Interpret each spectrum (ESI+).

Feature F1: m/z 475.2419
59.0497 16 (C3H7O+)
70.0655 10 (C4H8N+)
74.0604 8 (C3H8NO+)
82.0653 36 (C5H8N+)
84.0809 10 (C5H10N+)
85.0285 5 (C4H5O2+)
86.0602 5 (C4H8NO+)
86.0966 18 (C5H12N+)
89.0598 22 (C4H9O2+)
97.0760 5 (C5H9N2+)
104.0707 7 (C4H10NO2+)
109.0760 5 (C6H9N2+)
116.0705 5 (C5H10NO2+)
123.0917 14 (C7H11N2+)
126.0551 9 (C6H8NO2+)
129.1023 5 (C6H13N2O+)
132.1020 11 (C6H14NO2+)
134.0601 40 (C8H8NO+)
134.0811 10 (C5H12NO3+)
135.0441 8 (C8H7O2+)
136.0758 21 (C8H10NO+)
138.0550 24 (C7H8NO2+)
144.0657 6 (C6H10NO3+)
162.0550 6 (C9H8NO2+)
168.0658 9 (C8H10NO3+)
180.0656 38 (C9H10NO3+)
182.0811 8 (C9H12NO3+)
186.0760 10 (C8H12NO4+)
226.1552 7 (C11H20N3O2+)
252.1231 6 (C13H18NO4+)
276.1078 13 (C11H18NO7+)
313.1387 6 (C14H21N2O6+)
372.1769 6 (C16H26N3O7+)
399.1768 17 (C18H27N2O8+ loss of C2H8N2O)
417.1868 23 (C18H29N2O9+ loss of C2H6N2)
475.2404 100 (precursor)
Interpretation: Ion formula probably C20H35N4O9+. The call may need more than this one scan. Estimated probability 0.59. Retention time: 24 s.

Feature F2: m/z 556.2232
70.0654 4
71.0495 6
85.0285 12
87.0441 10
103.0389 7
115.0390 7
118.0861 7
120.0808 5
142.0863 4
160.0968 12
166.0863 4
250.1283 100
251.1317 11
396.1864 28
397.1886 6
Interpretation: Ranked ion formulas (unconfirmed): C22H38NO15+ (score 0.65, explains 93%). If C22H38NO15+: fragment formulas: 396.1864 C16H30NO10+, 250.1283 C10H20NO6+, 160.0968 C7H14NO3+, 115.0390 C5H7O3+, 103.0389 C4H7O3+, 87.0441 C4H7O2+, 85.0285 C4H5O2+, 71.0495 C4H7O+. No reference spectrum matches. Retention time: 32 s.

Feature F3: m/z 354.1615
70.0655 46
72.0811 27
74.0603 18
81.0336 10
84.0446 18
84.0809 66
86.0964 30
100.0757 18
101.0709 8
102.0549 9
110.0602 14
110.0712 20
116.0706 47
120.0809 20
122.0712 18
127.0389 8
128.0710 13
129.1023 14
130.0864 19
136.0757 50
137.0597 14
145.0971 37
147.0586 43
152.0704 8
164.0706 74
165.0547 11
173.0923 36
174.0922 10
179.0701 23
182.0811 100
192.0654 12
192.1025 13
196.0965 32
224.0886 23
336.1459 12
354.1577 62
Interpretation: Low-mass fragments fit 120.0809 C8H10N+, 116.0706 C5H10NO2+, 102.0549 C4H8NO2+, 101.0709 C4H9N2O+, 86.0964 C5H12N+, 84.0809 C5H10N+, 84.0446 C4H6NO+, 74.0603 C3H8NO+, 72.0811 C4H10N+, 70.0655 C4H8N+. Possible markers: 120.0809 (phenylalanine immonium), 86.0964 (leucine or isoleucine immonium), 84.0809 (lysine or pipecolate immonium). Formula: undetermined. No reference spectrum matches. Retention time: 37 s.

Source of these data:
Source: Mus musculus
Mass spectrometer: Q Exactive
Study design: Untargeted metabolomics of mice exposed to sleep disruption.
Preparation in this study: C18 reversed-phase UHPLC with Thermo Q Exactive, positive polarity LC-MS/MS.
Treatment: sleep disruption (group not specified)
Method: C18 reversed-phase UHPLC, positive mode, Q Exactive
Strain: C57BL/6N
Study: ONR MouseStudy
